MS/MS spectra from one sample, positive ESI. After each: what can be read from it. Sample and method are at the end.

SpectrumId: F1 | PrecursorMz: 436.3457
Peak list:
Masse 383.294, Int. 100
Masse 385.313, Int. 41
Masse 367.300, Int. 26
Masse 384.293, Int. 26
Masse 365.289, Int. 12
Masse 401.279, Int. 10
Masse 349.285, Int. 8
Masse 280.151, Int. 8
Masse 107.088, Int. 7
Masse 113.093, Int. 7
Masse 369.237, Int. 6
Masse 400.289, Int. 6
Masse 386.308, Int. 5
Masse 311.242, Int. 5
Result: Candidate ion formulas, none certain: C26H46NO4+ (59% of fragment height). If right, neutral C26H45NO4, [M+H]+. Under C26H46NO4+: main product ions: 386.308 C25H40NO2+, 383.294 C26H39O2+, 280.151 C15H22NO4+. Retention 21.0 min.

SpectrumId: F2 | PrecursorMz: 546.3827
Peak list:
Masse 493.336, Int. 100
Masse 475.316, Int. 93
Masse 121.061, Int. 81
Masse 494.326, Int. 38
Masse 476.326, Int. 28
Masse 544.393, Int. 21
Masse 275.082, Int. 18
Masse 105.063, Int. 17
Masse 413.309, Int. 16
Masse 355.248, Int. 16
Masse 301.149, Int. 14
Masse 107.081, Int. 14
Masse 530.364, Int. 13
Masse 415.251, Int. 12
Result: Ion formula probably C32H52NO6+. Confidence 0.51. Retention 21.1 min.
Fragment ions: m/z 494.326 C31H44NO4+ (loss of CH8O2); m/z 475.316 C32H43O3+ (loss of H9NO3); m/z 415.251 C25H35O5+; m/z 355.248 C20H35O5+

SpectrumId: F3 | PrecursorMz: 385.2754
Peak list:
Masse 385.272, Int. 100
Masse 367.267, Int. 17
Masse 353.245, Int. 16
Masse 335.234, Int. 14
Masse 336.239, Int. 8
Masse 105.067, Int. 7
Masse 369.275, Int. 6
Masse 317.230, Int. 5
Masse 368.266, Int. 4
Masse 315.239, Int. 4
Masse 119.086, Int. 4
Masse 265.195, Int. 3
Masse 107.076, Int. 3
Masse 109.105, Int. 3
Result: Ion formula probably C25H37O3+. Retention 20.6 min.

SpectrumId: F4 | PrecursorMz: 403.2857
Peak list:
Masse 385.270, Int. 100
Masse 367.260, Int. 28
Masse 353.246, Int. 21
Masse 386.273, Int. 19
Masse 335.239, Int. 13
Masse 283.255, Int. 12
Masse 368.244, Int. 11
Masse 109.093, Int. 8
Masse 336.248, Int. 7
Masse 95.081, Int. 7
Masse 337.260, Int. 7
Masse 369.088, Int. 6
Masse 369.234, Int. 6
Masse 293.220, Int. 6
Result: Ion formula probably C25H39O4+. Confidence 0.59. Retention 20.6 min.
Fragment ions: m/z 385.270 C25H37O3+ (loss of H2O); m/z 367.260 C25H35O2+ (loss of 2 H2O); m/z 353.246 C24H33O2+ (loss of CH6O2); m/z 335.239 C24H31O+ (loss of CH8O3)

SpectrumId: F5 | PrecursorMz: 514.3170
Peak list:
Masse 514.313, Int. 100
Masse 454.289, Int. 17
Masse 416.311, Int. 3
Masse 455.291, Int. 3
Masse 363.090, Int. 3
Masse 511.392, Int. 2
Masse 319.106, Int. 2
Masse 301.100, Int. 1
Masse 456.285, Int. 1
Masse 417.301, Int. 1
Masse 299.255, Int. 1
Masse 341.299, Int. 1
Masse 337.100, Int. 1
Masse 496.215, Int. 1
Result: Ion formula probably C28H45NNaO6+. Confidence 0.57. Retention 20.7 min.
Fragment ions: m/z 514.313 C28H45NNaO6+ (precursor); m/z 454.289 C26H41NNaO4+ (loss of C2H4O2); m/z 417.301 C26H41O4+ (loss of C2H4NNaO2); m/z 301.100 C15H18NaO5+; m/z 299.255 C18H35O3+

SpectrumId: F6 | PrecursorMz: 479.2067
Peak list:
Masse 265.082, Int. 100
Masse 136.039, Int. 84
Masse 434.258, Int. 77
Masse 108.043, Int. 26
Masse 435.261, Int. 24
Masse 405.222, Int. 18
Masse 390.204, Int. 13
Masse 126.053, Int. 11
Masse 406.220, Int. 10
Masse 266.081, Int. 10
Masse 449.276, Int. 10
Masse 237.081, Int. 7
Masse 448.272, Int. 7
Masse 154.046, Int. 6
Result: Ion formula probably C23H31N2O9+. Confidence 0.58. Retention 20.9 min.
Ranked candidates for C23H30N2O9 [M+H]+: CCCC(=O)OC1C(C)OC(=O)C(NC(=O)c2cccc(NC=O)c2O)C(C)OC(=O)C1CC: 19%; CC(C)CC(=O)OC1C(C)OC(=O)C(NC(=O)c2cccc(NC=O)c2O)C(C)OC(=O)C1C: 13%; Antimycin A6a, CCC1C(=O)OC(C)C(NC(=O)c2cccc(NC=O)c2O)C(=O)OC(C)C1OC(=O)C(C)C: 11%; CCCCC1C(=O)OC(C)C(NC(=O)c2cccc(NC=O)c2O)C(=O)OC(C)C1OC(C)=O: 6%; something else: 51%
Fragment ions: m/z 265.082 C12H13N2O5+; m/z 136.039 C7H6NO2+; m/z 126.053 C6H8NO2+; m/z 108.043 C6H6NO+

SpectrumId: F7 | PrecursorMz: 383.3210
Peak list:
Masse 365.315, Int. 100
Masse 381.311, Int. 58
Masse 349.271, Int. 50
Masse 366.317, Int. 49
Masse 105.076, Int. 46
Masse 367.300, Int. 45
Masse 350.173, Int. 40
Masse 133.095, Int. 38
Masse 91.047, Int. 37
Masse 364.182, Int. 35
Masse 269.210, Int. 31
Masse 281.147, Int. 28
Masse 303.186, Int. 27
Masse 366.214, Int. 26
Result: Small ions: 133.095 C5H13N2O2+. Retention 21.1 min.

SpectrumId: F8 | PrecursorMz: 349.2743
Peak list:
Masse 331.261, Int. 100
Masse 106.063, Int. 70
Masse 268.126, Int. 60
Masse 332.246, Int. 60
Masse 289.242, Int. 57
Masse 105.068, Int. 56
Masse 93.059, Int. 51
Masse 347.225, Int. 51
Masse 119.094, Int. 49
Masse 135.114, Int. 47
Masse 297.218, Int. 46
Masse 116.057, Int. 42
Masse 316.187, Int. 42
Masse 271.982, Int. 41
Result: Mass differences fit NH3 to 332.246, H2O to 331.261. Retention 21.1 min.

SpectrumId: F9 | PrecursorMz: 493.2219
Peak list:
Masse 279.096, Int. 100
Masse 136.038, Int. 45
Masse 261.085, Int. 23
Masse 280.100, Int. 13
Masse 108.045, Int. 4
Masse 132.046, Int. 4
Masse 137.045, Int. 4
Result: Tentatively Antimycin E, CCCCC1C(=O)OC(C)C(NC(=O)c2cccc(NC(C)=O)c2O)C(=O)OC(C)C1OC(C)=O or a related isomer (C24H32N2O9, [M+H]+). Confidence 0.50. Retention 21.2 min.
Fragment ions: m/z 279.096 C13H15N2O5+; m/z 261.085 C13H13N2O4+; m/z 136.038 C7H6NO2+; m/z 108.045 C6H6NO+

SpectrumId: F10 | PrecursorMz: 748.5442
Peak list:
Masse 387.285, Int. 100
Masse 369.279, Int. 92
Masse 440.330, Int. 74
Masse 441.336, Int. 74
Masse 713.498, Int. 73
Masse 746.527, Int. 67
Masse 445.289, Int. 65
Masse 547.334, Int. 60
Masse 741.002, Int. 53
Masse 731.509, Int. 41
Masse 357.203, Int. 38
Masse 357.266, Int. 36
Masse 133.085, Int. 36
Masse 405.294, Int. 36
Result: Mass differences fit NH3 to 731.509, H2O + NH3 to 713.498. Retention 20.3 min.

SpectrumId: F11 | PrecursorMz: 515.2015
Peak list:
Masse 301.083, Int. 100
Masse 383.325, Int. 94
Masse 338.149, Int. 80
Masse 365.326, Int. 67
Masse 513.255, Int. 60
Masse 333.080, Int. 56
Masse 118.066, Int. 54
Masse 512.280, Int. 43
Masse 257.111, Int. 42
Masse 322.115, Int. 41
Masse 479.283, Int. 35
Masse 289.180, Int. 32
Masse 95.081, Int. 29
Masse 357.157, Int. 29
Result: Ion C24H32N2NaO9+, likely [M+Na]+ of C24H32N2O9; structure open. Another ion of the same compound would help confirm this. Confidence 0.88. Retention 21.2 min.
Fragment ions: m/z 301.083 C15H13N2O5+; m/z 289.180 C18H25O3+; m/z 118.066 C8H8N+

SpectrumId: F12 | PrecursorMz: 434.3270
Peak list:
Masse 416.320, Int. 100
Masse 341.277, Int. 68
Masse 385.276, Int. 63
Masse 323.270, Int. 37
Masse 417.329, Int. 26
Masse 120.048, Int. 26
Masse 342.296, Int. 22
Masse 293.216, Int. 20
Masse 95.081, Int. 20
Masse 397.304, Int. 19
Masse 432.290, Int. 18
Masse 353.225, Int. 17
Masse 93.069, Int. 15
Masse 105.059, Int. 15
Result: Ion formula probably C26H44NO4+. Retention 20.7 min.

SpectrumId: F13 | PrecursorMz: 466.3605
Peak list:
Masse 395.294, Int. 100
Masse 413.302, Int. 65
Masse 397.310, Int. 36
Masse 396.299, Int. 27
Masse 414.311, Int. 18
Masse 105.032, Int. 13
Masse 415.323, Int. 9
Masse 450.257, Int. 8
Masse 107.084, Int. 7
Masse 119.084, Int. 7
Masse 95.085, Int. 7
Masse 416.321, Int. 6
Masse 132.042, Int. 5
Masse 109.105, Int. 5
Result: Ion formula probably C27H48NO5+. This spectrum alone may not be enough to confirm it. Confidence 0.62. Retention 20.8 min.
Fragment ions: m/z 413.302 C27H41O3+ (loss of 2 H2O + NH3); m/z 395.294 C27H39O2+ (loss of H9NO3); m/z 119.084 C9H11+; m/z 107.084 C8H11+; m/z 105.032 C7H5O+; m/z 95.085 C7H11+

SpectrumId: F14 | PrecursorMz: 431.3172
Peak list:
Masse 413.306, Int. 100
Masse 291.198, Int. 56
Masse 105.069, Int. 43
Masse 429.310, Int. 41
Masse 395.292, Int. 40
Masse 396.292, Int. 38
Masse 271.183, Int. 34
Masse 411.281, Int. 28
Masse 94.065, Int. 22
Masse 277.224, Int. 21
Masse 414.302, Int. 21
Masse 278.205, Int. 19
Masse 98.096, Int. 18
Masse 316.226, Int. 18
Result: Mass differences fit 2 H2O to 395.292. Small ions: 98.096 C6H12N+, 94.065 C6H8N+. Retention 21.1 min.

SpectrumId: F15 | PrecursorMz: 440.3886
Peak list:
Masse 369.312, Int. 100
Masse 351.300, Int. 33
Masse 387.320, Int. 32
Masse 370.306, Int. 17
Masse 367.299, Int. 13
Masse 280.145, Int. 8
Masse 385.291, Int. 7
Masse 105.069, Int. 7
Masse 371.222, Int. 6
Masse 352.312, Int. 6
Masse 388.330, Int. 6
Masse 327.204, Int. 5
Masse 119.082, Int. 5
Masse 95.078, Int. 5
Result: Candidate ion formulas, none certain: C25H50N3O3+ (58% of fragment height). Retention 21.0 min.

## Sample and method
Organism: Streptomyces
Mass spectrometer: micrOTOF-Q II
Sample: insecticidal activity class: A; extract: ethyl acetate; material: bacterial culture extract; method: C18 reverse phase, ESI positive, micrOTOF-Q II; medium: A1 liquid medium
Title: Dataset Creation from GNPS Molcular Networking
